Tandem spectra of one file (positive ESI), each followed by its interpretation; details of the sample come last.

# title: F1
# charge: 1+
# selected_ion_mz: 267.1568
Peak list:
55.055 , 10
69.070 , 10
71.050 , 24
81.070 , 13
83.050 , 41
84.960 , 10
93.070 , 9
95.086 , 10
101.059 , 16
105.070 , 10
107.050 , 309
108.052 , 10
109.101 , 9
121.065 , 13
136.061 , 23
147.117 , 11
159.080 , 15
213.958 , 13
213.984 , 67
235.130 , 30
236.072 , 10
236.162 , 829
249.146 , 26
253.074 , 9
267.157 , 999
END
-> Best ion formula, uncertain: C13H24NaO4+. This ion alone may not settle the call. Elutes at 6.1 min. Energy setting: 40.

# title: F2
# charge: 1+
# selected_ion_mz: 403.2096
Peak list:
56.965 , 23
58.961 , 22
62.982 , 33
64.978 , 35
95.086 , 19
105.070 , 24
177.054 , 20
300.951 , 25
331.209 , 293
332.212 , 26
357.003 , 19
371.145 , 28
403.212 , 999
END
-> Best ion formula, uncertain: C21H32NaO6+. This scan alone may not settle the call. The spectrum may be mixed. Elutes at 6.1 min. Energy setting: 40.

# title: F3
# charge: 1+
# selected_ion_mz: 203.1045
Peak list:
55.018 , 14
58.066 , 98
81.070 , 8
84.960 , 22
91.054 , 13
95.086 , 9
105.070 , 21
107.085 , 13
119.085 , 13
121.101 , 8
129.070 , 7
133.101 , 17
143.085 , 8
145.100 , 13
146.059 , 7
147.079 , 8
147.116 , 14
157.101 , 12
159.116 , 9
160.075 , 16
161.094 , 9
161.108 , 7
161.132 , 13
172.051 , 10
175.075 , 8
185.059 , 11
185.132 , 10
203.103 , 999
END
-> Low-mass fragments fit 161.108 C10H13N2+, 129.070 C10H9+, 105.070 C8H9+, 95.086 C7H11+, 91.054 C7H7+, 81.070 C6H9+, 58.066 C3H8N+, 55.018 C3H3O+. Elutes at 6.1 min. Energy setting: 40.

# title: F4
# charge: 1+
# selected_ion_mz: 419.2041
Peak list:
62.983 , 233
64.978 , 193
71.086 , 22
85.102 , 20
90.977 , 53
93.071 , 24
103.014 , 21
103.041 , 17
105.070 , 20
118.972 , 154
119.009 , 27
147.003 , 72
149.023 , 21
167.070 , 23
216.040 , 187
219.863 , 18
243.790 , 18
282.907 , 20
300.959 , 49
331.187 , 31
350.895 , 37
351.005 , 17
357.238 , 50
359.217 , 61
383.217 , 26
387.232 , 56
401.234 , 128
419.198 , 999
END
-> Low-mass fragments fit 105.070 C8H9+, 93.071 C7H9+, 85.102 C6H13+, 71.086 C5H11+. The spectrum may be mixed. Elutes at 6.1 min. Energy setting: 40.

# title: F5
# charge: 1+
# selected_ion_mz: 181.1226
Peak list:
59.050 , 13
69.070 , 17
79.055 , 22 "C6H7+"
81.070 , 32 "C6H9+"
84.960 , 529
91.055 , 11
93.070 , 74 "C7H9+"
95.086 , 69 "C7H11+"
102.971 , 42
105.070 , 14
107.086 , 137 "C8H11+"
109.101 , 16
116.986 , 49
119.086 , 19
121.065 , 24 "C8H9O+"
121.101 , 90 "C9H13+"
123.081 , 22 "C8H11O+"
125.060 , 23 "C7H9O2+"
134.996 , 38
135.117 , 231 "C10H15+"
139.075 , 44 "C8H11O2+"
145.101 , 58 "C11H13+"
149.023 , 28
149.045 , 12
153.127 , 15
163.039 , 15
163.112 , 183 "C11H15O+"
181.122 , 999 "precursor"
END
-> Tentatively Dihydroactinidiolide, CC1(C)CCCC2(C)OC(=O)C=C12 (C11H16O2, [M+H]+). Elutes at 6.1 min. Energy setting: 40.
Possible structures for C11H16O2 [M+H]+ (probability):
- Dihydroactinidiolide, CC1(C)CCCC2(C)OC(=O)C=C12 0.57
- 6,6,8-trimethyl-2-oxabicyclo[3.3.1]non-7-en-3-one, CC1=CC(C)(C)C2CC(=O)OC1C2 0.05
- CC1=C(C)C2(C)CC(=O)OC2(C)C1 0.03
- 2-(3,3-dimethyl-2-bicyclo[2.2.1]heptanylidene)acetic acid, CC1(C)C(=CC(=O)O)C2CCC1C2 0.03
- not listed 0.32

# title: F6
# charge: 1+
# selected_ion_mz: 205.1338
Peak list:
58.066 , 263 "C3H8N+"
90.977 , 5
93.071 , 7
105.070 , 6
107.086 , 8
108.081 , 8
118.065 , 7
121.102 , 7
131.086 , 6
135.117 , 6
144.081 , 6
145.101 , 9
146.060 , 29 "C9H8NO+"
149.133 , 6
159.117 , 7
177.957 , 8
188.071 , 35
191.972 , 9
205.134 , 999 "precursor"
END
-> C12H17N2O+; most likely C12H16N2O as [M+H]+. No structure assigned. Elutes at 6.1 min. Energy setting: 40.
Possible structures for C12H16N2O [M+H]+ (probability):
- N-Methylcytisine, CN1CC2CC(C1)c1cccc(=O)n1C2 0.16
- not listed 0.84

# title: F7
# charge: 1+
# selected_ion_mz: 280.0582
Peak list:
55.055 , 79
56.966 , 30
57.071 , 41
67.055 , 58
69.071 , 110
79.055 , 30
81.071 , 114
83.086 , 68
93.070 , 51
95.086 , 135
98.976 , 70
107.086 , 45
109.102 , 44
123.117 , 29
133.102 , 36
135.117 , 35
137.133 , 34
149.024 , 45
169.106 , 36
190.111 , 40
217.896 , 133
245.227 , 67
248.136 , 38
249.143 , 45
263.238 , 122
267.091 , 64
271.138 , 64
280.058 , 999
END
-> Low-mass fragments fit 95.086 C7H11+, 93.070 C7H9+, 83.086 C6H11+, 81.071 C6H9+, 79.055 C6H7+, 69.071 C5H9+, 67.055 C5H7+, 57.071 C4H9+, 55.055 C4H7+. Elutes at 6.1 min. Energy setting: 40.

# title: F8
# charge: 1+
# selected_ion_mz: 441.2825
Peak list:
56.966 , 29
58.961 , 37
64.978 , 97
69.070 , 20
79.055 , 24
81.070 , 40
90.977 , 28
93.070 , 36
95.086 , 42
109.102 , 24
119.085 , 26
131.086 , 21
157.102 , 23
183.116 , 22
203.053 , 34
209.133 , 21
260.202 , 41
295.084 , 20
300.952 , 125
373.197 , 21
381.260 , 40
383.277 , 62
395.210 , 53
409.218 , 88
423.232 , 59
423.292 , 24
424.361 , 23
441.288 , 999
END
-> Low-mass fragments fit 157.102 C12H13+, 131.086 C10H11+, 119.085 C9H11+, 109.102 C8H13+, 95.086 C7H11+, 93.070 C7H9+, 81.070 C6H9+, 79.055 C6H7+, 69.070 C5H9+. The spectrum may be mixed. Elutes at 6.1 min. Energy setting: 40.

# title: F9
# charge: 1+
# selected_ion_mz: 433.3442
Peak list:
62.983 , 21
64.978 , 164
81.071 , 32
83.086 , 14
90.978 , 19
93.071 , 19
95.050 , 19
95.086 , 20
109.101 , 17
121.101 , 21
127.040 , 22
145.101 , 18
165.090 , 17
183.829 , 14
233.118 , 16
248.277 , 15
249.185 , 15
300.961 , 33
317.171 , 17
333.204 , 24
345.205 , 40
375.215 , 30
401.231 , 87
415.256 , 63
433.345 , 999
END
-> Ion formula C29H46NaO+; adduct and structure open. This ion alone may not settle the call. The spectrum may be mixed. Elutes at 6.2 min. Energy setting: 40.

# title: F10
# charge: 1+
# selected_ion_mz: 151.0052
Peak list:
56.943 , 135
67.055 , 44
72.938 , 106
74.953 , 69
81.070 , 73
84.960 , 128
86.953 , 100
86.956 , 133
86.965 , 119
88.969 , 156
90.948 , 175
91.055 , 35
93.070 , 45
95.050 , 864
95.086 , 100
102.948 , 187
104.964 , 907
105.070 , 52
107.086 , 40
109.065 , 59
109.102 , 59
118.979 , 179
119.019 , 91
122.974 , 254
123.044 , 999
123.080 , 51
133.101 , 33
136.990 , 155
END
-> Precursor loses C2H6O to 104.964. The spectrum may be mixed. Elutes at 6.2 min. Energy setting: 40.

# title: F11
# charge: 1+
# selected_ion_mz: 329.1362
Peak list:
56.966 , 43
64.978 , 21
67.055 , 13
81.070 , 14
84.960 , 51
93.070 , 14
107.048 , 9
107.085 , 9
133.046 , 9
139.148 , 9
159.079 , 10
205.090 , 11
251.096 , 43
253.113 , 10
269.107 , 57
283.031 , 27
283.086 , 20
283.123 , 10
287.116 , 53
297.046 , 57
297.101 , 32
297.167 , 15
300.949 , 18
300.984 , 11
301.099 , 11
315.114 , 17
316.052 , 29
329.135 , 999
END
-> Best ion formula, uncertain: C17H22NaO5+. This ion alone may not settle the call. Elutes at 6.2 min. Energy setting: 40.

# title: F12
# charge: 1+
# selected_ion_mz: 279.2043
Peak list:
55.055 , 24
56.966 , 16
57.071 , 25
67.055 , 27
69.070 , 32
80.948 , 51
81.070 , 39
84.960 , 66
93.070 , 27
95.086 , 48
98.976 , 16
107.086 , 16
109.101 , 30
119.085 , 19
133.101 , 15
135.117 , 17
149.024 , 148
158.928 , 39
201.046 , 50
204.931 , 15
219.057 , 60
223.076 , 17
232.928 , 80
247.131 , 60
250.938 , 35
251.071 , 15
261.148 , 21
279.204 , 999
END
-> Low-mass fragments fit 109.101 C8H13+, 95.086 C7H11+, 81.070 C6H9+, 69.070 C5H9+, 67.055 C5H7+, 57.071 C4H9+, 55.055 C4H7+. The spectrum may be mixed. Elutes at 6.2 min. Energy setting: 40.

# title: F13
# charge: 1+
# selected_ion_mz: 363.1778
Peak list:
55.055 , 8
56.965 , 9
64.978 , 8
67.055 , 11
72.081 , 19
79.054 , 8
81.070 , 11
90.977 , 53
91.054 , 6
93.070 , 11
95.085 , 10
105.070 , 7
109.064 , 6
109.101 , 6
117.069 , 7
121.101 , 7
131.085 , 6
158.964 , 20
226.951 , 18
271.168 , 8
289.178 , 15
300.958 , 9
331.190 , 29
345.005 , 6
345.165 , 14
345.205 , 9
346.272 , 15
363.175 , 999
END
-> Precursor loses C2H2O3 to 289.178. Low-mass fragments fit 121.101 C9H13+, 109.101 C8H13+, 105.070 C8H9+, 95.085 C7H11+, 93.070 C7H9+, 91.054 C7H7+, 81.070 C6H9+, 79.054 C6H7+, 72.081 C4H10N+, 67.055 C5H7+, 55.055 C4H7+. Elutes at 6.2 min. Energy setting: 40.

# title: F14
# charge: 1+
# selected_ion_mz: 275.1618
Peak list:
55.055 , 24 "C4H7+"
67.055 , 21 "C5H7+"
69.070 , 18 "C5H9+"
79.055 , 21 "C6H7+"
81.070 , 35 "C6H9+"
84.960 , 17
91.055 , 43 "C7H7+"
93.071 , 34 "C7H9+"
95.086 , 36 "C7H11+"
105.070 , 88 "C8H9+"
107.085 , 30 "C8H11+"
109.101 , 23 "C8H13+"
117.070 , 22 "C9H9+"
119.086 , 67 "C9H11+"
121.101 , 25 "C9H13+"
131.085 , 31 "C10H11+"
133.101 , 56 "C10H13+"
145.101 , 36 "C11H13+"
147.117 , 48 "C11H15+"
149.096 , 21 "C10H13O+"
151.039 , 18
159.117 , 28 "C12H15+"
161.133 , 18 "C12H17+"
173.133 , 19 "C13H17+"
233.130 , 18
247.087 , 18
257.191 , 28
275.162 , 999 "precursor"
END
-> Best ion formula, uncertain: C15H24NaO3+. This ion alone may not settle the call. Elutes at 6.2 min. Energy setting: 40.

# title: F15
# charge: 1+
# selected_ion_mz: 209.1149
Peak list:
55.018 , 50 "C3H3O+"
57.071 , 126 "C4H9+"
69.070 , 44 "C5H9+"
81.070 , 59 "C6H9+"
84.960 , 53
91.055 , 78 "C7H7+"
93.071 , 64 "C7H9+"
95.086 , 57 "C7H11+"
97.065 , 47 "C6H9O+"
105.070 , 69 "C8H9+"
107.086 , 93 "C8H11+"
121.065 , 48 "C8H9O+"
121.101 , 68 "C9H13+"
133.101 , 152 "C10H13+"
135.080 , 61 "C9H11O+"
135.117 , 52 "C10H15+"
145.029 , 69
149.060 , 89
149.096 , 52 "C10H13O+"
149.132 , 46
150.128 , 47
151.112 , 57 "C10H15O+"
163.111 , 49
177.055 , 199
177.089 , 59 "C9H14NaO2+"
191.070 , 100
191.144 , 71
209.116 , 999 "precursor"
END
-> C10H18NaO3+; most likely C10H18O3 as [M+Na]+. No structure assigned. The spectrum may be mixed. Elutes at 6.2 min. Energy setting: 40.

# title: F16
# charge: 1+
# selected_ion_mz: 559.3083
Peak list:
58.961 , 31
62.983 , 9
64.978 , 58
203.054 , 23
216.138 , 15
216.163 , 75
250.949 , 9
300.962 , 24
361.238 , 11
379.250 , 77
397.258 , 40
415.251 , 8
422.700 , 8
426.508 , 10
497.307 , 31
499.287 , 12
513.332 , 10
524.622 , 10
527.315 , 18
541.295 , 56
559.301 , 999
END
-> Precursor loses C2H4O2 to 499.287, C6H10O5 to 397.258. Elutes at 6.2 min. Energy setting: 40.

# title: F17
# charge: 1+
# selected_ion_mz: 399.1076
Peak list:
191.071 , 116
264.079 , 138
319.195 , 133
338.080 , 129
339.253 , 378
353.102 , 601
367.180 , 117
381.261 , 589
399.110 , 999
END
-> C21H19O8+; most likely C21H18O8 as [M+H]+. No structure assigned. The spectrum may be mixed. Elutes at 6.2 min. Energy setting: 40.

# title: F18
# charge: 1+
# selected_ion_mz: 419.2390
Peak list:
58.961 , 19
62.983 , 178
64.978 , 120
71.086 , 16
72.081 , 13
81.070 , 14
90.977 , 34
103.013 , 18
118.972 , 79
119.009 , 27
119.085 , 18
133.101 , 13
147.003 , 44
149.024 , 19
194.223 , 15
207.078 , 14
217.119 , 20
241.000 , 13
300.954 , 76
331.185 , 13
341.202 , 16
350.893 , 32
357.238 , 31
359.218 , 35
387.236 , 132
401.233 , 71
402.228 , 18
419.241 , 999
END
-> Low-mass fragments fit 133.101 C10H13+, 119.085 C9H11+, 81.070 C6H9+, 72.081 C4H10N+, 71.086 C5H11+. The spectrum may be mixed. Elutes at 6.2 min. Energy setting: 40.

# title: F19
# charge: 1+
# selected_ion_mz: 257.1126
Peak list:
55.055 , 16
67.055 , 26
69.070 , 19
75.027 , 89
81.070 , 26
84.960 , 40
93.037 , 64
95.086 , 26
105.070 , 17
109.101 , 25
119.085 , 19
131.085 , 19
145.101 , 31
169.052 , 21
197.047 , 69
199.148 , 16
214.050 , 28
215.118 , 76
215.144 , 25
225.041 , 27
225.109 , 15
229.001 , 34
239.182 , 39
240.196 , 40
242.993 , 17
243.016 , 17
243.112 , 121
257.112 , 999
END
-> Low-mass fragments fit 119.085 C9H11+, 105.070 C8H9+, 95.086 C7H11+, 81.070 C6H9+, 69.070 C5H9+, 67.055 C5H7+, 55.055 C4H7+. The spectrum may be mixed. Elutes at 6.2 min. Energy setting: 40.

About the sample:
Organism: Triticum aestivum
Acquired on: Thermo Q Exactive HF-X Orbitrap
Run details: method: positive polarity, C18; material: grain; extract: 80% methanol; strain: Zhengmai 7698; chromatography: Reversed phase; Thermo Hypersil GOLD C18 (100 x 2.1mm, 1.9um); sample source: wheat grains
Study: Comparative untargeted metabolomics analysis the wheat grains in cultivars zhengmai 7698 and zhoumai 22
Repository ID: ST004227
